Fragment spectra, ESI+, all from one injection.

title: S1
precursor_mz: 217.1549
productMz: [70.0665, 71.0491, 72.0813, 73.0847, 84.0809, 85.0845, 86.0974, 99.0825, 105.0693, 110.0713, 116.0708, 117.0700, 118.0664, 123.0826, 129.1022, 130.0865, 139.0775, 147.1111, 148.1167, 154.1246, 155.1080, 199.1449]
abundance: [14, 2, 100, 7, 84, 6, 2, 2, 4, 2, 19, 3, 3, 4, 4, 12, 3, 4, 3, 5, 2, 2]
assignment: [null, null, "C4H10N+", null, "C5H10N+", null, null, null, null, null, "C5H10NO2+", null, null, null, null, "C6H12NO2+ (loss of C4H9NO)", null, null, null, null, null, null]
ID: Ion C10H21N2O3+, likely [M+H]+ of C10H20N2O3; structure open. This scan alone may not settle the call. (p = 0.89). RT 0.4 min.

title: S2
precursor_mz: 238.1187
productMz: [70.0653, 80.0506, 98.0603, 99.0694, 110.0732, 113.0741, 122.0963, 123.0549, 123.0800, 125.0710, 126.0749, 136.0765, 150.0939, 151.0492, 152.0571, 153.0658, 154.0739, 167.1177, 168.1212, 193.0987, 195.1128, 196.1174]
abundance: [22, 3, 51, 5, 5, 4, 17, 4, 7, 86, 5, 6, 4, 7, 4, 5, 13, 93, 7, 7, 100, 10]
assignment: ["C4H8N+", null, "C5H8NO+", null, null, null, "C8H12N+", "C6H7N2O+", null, "C6H9N2O+", null, "C8H10NO+", null, "C7H7N2O2+ (loss of C4H9NO)", null, "C7H9N2O2+ (loss of C4H7NO)", null, "C9H15N2O+ (loss of C2HNO2)", null, null, "C10H15N2O2+ (loss of HNCO)", null]
ID: Ion formula probably C11H16N3O3+. (p = 0.68). RT 0.5 min.

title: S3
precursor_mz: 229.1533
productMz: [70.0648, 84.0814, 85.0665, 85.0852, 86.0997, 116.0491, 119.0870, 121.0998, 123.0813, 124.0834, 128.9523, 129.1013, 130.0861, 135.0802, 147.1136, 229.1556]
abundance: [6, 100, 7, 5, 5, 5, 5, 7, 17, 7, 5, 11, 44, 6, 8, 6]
assignment: ["C4H8N+", "C5H10N+", null, null, null, "C8H6N+", null, "C9H13+", null, null, null, "C6H13N2O+", "C6H12NO2+ (loss of C5H9NO)", "C9H11O+ (loss of C2H10N2O2)", "C6H15N2O2+ (loss of C5H6O)", "C11H21N2O3+ precursor"]
ID: Ion C11H21N2O3+, likely [M+H]+ of C11H20N2O3; structure open. Class: Carboxylic acids and derivatives. (p = 0.82). RT 0.6 min.
Ranked candidates for C11H20N2O3 [M+H]+: 6-amino-2-(pent-4-enoylamino)hexanoic acid, C=CCCC(=O)NC(CCCCN)C(=O)O: 0.07 | CCC=CC(=O)NC(CCCCN)C(=O)O (in silico): 0.03 | not listed: 0.90

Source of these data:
Source: Homo sapiens
Mass spectrometer: maXis
Method: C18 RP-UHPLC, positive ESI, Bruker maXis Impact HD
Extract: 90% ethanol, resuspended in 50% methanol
Material: feces (swab extract)
Data set: feeding study
